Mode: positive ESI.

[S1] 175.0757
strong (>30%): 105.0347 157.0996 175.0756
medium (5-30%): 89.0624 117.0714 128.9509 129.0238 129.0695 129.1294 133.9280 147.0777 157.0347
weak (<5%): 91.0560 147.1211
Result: Ion formula probably C11H11O2+. Another ion of the same compound would help confirm this. Elutes at 927 s.

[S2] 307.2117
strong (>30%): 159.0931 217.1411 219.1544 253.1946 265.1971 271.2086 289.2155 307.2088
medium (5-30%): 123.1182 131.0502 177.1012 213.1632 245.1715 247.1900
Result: Losses from the precursor: C2H4O2 to 247.1900. Low-mass fragments fit 123.1182 C9H15+. No formula scored well. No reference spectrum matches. Elutes at 1016 s.

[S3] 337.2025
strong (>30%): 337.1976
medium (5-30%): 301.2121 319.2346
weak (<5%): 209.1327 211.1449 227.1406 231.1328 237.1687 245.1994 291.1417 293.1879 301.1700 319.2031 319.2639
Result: No formula scored well. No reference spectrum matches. Elutes at 964 s.

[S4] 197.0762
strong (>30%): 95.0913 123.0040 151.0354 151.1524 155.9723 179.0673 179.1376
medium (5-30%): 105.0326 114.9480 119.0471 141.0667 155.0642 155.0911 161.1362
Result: Losses from the precursor: C2H6O to 151.0354. No formula scored well. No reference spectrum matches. Elutes at 1008 s.

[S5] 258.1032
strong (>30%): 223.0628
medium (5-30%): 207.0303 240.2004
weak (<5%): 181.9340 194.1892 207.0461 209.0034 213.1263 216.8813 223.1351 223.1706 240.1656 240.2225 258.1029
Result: Likely siloxane background ion. Elutes at 1020 s.

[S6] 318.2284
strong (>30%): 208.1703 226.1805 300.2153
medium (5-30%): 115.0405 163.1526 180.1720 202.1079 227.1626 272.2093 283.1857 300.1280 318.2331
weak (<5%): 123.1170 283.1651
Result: Ion C16H32NO5+, likely [M+H]+ of C16H31NO5; structure open. Elutes at 939 s.
Fragment ions: 123.1170 C9H15+; 202.1079 C9H16NO4+; 208.1703 C13H22NO+; 226.1805 C13H24NO2+ (C3H8O3 lost); 300.2153 C16H30NO4+ (H2O lost)

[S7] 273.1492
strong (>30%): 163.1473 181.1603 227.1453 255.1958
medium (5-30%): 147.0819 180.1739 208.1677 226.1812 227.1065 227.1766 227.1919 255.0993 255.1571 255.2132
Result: Losses from the precursor: CH2O2 to 227.1453, C2H6O to 227.1065. No formula scored well. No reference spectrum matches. Elutes at 974 s.

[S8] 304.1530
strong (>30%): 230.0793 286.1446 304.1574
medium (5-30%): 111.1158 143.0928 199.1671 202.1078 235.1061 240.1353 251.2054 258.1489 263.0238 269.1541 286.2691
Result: Ion formula probably C17H22NO4+. Elutes at 991 s.

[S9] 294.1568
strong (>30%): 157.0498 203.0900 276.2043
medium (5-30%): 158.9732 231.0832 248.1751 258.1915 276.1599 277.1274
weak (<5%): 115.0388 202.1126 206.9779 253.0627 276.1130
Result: Ion C12H24NO7+, likely [M+NH4]+ of C12H20O7; structure open. This scan alone may not settle the call. Elutes at 963 s.
Fragment ions: 115.0388 C5H7O3+; 157.0498 C7H9O4+; 277.1274 C12H21O7+ (NH3 lost)
Candidates for C12H20O7 [M+NH4]+, with the chance of each: Triethyl citrate, CCOC(=O)CC(O)(CC(=O)OCC)C(=O)OCC: 0.33; CCOC(=O)C1OC(C)(OCC)OC1C(=O)OCC: 0.08; CCOC(=O)C(O)C1CCC(C(O)C(=O)OCC)O1: 0.06; triethyl 1-hydroxypropane-1,2,3-tricarboxylate, CCOC(=O)CC(C(=O)OCC)C(O)C(=O)OCC: 0.05; diethyl 3-hydroxy-3-(2-methoxyacetyl)pentanedioate, CCOC(=O)CC(O)(CC(=O)OCC)C(=O)COC: 0.04; none of these: 0.44

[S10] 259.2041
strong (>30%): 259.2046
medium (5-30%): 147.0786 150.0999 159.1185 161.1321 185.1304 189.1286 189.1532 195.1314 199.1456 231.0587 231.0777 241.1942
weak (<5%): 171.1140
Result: Ion formula probably C18H27O+. Elutes at 987 s.

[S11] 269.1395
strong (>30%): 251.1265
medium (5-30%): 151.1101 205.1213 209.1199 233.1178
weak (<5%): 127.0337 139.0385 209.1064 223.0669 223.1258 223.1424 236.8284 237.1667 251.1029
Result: Ion formula probably C14H21O5+. This scan alone may not settle the call. Elutes at 971 s.
Fragment ions: 205.1213 C13H17O2+ (CH2O2 + H2O lost); 233.1178 C14H17O3+ (2 H2O lost); 251.1265 C14H19O4+ (H2O lost)

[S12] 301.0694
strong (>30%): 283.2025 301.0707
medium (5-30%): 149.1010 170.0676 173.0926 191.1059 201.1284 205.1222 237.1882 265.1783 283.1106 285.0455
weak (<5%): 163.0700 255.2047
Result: No formula scored well. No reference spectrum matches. Elutes at 1023 s.

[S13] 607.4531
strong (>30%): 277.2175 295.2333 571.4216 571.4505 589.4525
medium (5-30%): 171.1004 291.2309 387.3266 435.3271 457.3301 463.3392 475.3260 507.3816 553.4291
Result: No formula scored well. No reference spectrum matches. Elutes at 988 s.

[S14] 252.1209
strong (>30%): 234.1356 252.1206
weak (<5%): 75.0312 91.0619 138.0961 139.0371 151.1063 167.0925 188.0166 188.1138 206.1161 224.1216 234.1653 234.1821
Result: Composition C11H19NNaO4+; not identified further. Another ion of the same compound would help confirm this. Elutes at 993 s.

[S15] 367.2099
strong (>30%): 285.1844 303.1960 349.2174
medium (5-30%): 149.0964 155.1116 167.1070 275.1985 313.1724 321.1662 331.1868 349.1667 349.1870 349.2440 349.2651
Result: Ion C20H31O6+, likely [M+H]+ of C20H30O6; structure open. Elutes at 1018 s.

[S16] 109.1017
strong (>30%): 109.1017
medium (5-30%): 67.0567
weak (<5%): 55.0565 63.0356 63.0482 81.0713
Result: Ion formula probably C8H13+. May be an in-source fragment. Elutes at 992 s.

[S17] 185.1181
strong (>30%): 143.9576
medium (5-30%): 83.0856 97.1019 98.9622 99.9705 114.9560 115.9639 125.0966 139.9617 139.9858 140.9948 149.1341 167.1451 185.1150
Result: Ion formula probably C10H17O3+. May be an in-source fragment. Some main peaks are unassigned, so the spectrum may be mixed. Elutes at 962 s.

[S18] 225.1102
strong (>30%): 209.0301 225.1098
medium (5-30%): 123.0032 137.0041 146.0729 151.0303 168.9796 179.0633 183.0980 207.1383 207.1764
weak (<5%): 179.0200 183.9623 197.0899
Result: Composition C10H18NaO4+; not identified further. Another ion of the same compound would help confirm this. Elutes at 962 s.

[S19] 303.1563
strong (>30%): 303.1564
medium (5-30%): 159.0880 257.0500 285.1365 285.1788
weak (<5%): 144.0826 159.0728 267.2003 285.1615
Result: Ion formula probably C16H24NaO4+. Another ion of the same compound would help confirm this. Elutes at 1006 s.

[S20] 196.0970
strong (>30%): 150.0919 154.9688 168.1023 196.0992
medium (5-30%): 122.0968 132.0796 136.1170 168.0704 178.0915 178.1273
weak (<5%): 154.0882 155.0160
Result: Losses from the precursor: CO to 168.1023, CH2O2 to 150.0919, C2H2O3 to 122.0968. Low-mass fragments fit 122.0968 C8H12N+. No formula scored well. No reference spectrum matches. Elutes at 925 s.

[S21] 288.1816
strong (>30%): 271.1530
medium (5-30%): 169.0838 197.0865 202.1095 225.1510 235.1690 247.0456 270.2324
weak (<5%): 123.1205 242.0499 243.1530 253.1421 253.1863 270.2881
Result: Ion formula probably C14H26NO5+. This scan alone may not settle the call. Elutes at 994 s.
Fragment ions: 253.1421 C14H21O4+ (H2O + NH3 lost); 271.1530 C14H23O5+ (NH3 lost)

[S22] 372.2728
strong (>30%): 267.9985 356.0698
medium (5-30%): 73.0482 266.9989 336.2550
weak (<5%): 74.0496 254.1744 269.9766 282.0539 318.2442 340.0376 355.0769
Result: Ion formula probably C20H38NO5+. Some main peaks are unassigned, so the spectrum may be mixed. Elutes at 950 s.

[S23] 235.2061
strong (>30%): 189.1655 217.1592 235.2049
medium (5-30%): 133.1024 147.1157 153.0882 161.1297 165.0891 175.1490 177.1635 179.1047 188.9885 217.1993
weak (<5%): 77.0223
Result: Ion formula probably C16H27O+. Elutes at 1007 s.

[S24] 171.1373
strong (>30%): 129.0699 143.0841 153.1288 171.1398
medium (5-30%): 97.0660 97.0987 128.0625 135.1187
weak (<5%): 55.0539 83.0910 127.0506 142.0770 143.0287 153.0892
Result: Low-mass fragments fit 97.0660 C6H9O+. No formula scored well. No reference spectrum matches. Elutes at 946 s.

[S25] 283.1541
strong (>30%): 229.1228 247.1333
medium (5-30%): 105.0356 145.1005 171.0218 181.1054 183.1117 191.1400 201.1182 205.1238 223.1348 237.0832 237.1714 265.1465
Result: Ion C15H23O5+, likely [M+H]+ of C15H22O5; structure open. Elutes at 946 s.
Fragment ions: 145.1005 C11H13+; 205.1238 C13H17O2+ (C2H6O3 lost); 223.1348 C13H19O3+ (C2H4O2 lost); 229.1228 C15H17O2+ (3 H2O lost); 247.1333 C15H19O3+ (2 H2O lost)
Candidates for C15H22O5 [M+H]+, with the chance of each: artemisinin, CC1CCC2C(C)C(=O)OC3OC4(C)CCC1C32OO4: 0.25; Hymenoxon, C=C1C(=O)OC2CC(C)C3CC(O)OC(O)C3(C)CC12: 0.09; none of these: 0.66

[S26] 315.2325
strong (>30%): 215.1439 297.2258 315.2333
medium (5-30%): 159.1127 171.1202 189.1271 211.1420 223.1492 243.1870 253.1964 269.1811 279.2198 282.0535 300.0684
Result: Ion C21H31O2+, likely [M+H]+ of C21H30O2; structure open. Elutes at 983 s.

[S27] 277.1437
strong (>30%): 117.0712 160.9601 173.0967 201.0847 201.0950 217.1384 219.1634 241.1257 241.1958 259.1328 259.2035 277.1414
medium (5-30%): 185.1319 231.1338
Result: Composition C16H21O4+; not identified further. Elutes at 1010 s.

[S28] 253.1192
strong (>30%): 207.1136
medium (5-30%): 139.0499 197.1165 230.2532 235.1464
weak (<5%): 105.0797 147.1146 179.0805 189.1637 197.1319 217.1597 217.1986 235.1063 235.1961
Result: Losses from the precursor: CH2O2 to 207.1136. Ranked ion formulas (unconfirmed): C12H17N2O4+ (48% of fragment height); C10H22O5P+ (27% of fragment height). Top candidate: [M+H]+ of C12H16N2O4. If C12H17N2O4+: assigned ions: 235.1063 C12H15N2O3+, 207.1136 C11H15N2O2+, 197.1165 C11H17O3+, 139.0499 C6H7N2O2+. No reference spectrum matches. Elutes at 1027 s.

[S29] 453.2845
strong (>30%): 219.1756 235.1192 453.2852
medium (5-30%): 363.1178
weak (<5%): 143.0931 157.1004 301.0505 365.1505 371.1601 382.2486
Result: Ranked ion formulas (unconfirmed): C25H41O7+ (61% of fragment height). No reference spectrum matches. Elutes at 960 s.

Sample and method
Instrument: TripleTOF 5600
Method: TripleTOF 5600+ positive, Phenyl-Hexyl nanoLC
Run type: pooled QC
Study: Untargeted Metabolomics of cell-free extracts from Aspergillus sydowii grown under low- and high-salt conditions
